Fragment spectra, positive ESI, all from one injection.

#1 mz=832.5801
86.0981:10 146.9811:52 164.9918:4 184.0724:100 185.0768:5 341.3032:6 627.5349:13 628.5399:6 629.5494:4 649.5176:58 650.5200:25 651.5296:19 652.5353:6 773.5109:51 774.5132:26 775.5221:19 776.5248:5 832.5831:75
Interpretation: Best ion formula, uncertain: C46H84NNaO8P+. Likely class: Glycerophospholipids. Elutes at 8.0 min.
Annotated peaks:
- 146.9811 = C2H5NaO4P+
- 164.9918 = C2H7NaO5P+
- 341.3032 = C21H41O3+
- 773.5109 = C43H75NaO8P+
- 774.5132 = C43H76NaO8P+•
- 775.5221 = C43H77NaO8P+
- 832.5831 = C46H84NNaO8P+ (precursor)

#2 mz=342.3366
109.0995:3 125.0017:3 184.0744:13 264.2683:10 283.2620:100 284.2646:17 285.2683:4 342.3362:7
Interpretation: [M]+ of C21H44NO2; probably hexadecanoylcholine, CCCCCCCCCCCCCCCC(=O)OCC[N+](C)(C)C or a near isomer. Elutes at 7.2 min.
Candidates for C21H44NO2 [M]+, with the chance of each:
- 0.72 hexadecanoylcholine, CCCCCCCCCCCCCCCC(=O)OCC[N+](C)(C)C
- 0.28 not listed
Annotated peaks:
- 264.2683 = C18H34N+
- 283.2620 = C18H35O2+
- 342.3362 = C21H44NO2+ (precursor)

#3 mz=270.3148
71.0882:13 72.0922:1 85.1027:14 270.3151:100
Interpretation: Composition C18H40N+; not identified further. A better scan would help confirm this. Elutes at 7.3 min.

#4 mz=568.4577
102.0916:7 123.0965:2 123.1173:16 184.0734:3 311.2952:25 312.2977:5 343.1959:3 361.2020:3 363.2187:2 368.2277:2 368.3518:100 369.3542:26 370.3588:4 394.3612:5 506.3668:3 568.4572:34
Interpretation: Ion C33H62NO6+, likely [M+H]+ of C33H61NO6; structure open. Elutes at 7.9 min.
Candidates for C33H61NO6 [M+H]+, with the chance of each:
- 0.22 CCCCCCCCCCCCCCCCCC(=O)OCCN1C(C)(C)CC(OC(=O)CCC(=O)O)CC1(C)C (in silico)
- 0.78 not listed
Annotated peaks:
- 102.0916 = C5H12NO+
- 123.1173 = C9H15+
- 311.2952 = C20H39O2+
- 368.3518 = C23H46NO2+
- 568.4572 = C33H62NO6+ (precursor)

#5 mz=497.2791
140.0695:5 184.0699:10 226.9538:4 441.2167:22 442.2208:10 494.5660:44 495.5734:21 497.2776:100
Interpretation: Best ion formula, uncertain: C24H41N4O5S+. A better scan would help confirm this. Elutes at 7.7 min.

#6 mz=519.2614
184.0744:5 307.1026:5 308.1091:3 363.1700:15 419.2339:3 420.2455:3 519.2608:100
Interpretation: No formula scored well. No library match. Elutes at 7.7 min.

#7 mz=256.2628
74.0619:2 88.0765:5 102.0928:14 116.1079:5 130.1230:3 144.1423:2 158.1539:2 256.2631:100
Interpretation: Composition C16H34NO+; not identified further. Elutes at 7.7 min.

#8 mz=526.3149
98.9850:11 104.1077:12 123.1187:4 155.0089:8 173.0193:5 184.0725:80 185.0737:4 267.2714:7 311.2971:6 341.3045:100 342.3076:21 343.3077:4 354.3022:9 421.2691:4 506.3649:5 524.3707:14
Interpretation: A weak lead: LPS 18:0, C24H48NO9P, [M+H]+. Elutes at 7.3 min.
Annotated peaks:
- 98.9850 = H4O4P+
- 104.1077 = C5H14NO+
- 341.3045 = C21H41O3+
- 354.3022 = C21H40NO3+

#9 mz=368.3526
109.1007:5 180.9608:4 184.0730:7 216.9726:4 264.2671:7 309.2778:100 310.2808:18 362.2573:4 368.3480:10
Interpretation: Ion C23H46NO2+, likely [M]+ of C23H46NO2; structure open. Elutes at 7.3 min.
Annotated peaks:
- 109.1007 = C8H13+
- 264.2671 = C18H34N+
- 309.2778 = C20H37O2+
- 368.3480 = C23H46NO2+ (precursor)

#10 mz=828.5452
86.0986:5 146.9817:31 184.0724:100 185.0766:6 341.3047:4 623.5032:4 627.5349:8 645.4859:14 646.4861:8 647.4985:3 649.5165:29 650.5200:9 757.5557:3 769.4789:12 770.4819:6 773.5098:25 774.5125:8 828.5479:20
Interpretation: Best ion formula, uncertain: C46H80NNaO8P+. Elutes at 8.3 min.
Annotated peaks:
- 146.9817 = C2H5NaO4P+
- 769.4789 = C43H71NaO8P+
- 828.5479 = C46H80NNaO8P+ (precursor)

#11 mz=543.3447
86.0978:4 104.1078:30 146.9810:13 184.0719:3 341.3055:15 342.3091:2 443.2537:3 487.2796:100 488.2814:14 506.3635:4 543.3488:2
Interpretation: A weak lead: LPS 18:0, C24H48NO9P, [M+NH4]+. Another ion of the same compound would help confirm this. Elutes at 7.1 min.
Annotated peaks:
- 104.1078 = C5H14NO+
- 487.2796 = C20H44N2O9P+

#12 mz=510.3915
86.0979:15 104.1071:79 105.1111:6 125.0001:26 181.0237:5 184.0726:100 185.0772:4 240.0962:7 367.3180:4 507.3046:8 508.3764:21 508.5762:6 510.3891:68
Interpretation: Likely the lipid LPC O-18:0 (C26H56NO6P, [M+H]+). Elutes at 7.2 min.
Annotated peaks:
- 104.1071 = C5H14NO+
- 125.0001 = C2H6O4P+
- 367.3180 = C23H43O3+
- 510.3891 = C26H57NO6P+ (precursor)

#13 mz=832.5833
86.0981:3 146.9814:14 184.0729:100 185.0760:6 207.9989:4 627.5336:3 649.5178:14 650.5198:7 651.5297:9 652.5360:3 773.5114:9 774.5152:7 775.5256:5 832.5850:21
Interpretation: Best ion formula, uncertain: C46H84NNaO8P+. Likely class: Glycerophospholipids. Elutes at 7.7 min.
Annotated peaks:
- 146.9814 = C2H5NaO4P+
- 650.5198 = C37H74NNaO4P+
- 773.5114 = C43H75NaO8P+
- 775.5256 = C43H77NaO8P+
- 832.5850 = C46H84NNaO8P+ (precursor)

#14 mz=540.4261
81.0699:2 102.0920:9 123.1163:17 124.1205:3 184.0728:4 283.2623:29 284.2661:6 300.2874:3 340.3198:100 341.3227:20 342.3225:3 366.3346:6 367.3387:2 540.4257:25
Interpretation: Ion C31H58NO6+, likely [M+H]+ of C31H57NO6; structure open. Likely class: Fatty Acyls. Elutes at 7.3 min.
Candidates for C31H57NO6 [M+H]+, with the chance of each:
- 0.23 CCCCCCCCCCCCCCCC(=O)OCCN1C(C)(C)CC(OC(=O)CCC(=O)O)CC1(C)C (in silico)
- 0.77 not listed
Annotated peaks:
- 102.0920 = C5H12NO+
- 123.1163 = C9H15+
- 283.2623 = C18H35O2+
- 340.3198 = C21H42NO2+
- 366.3346 = C23H44NO2+
- 540.4257 = C31H58NO6+ (precursor)

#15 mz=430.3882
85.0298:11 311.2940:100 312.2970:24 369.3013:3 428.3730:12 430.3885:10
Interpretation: Best ion formula, uncertain: C25H52NO4+. Elutes at 7.4 min.
Candidates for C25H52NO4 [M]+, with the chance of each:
- 0.21 bis(2-hydroxyethyl)-methyl-(2-octadecanoyloxyethyl)azanium, CCCCCCCCCCCCCCCCCC(=O)OCC[N+](C)(CCO)CCO
- 0.79 not listed
Annotated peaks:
- 311.2940 = C20H39O2+
- 430.3885 = C25H52NO4+ (precursor)

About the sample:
Source: Mus musculus
Mass spectrometer: impact
Preparation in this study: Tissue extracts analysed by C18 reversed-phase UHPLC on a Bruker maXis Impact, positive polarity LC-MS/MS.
Sample metadata: treatment: Candida colonization; material: uterus; method: C18 RP-UHPLC positive maXis Impact
Tags: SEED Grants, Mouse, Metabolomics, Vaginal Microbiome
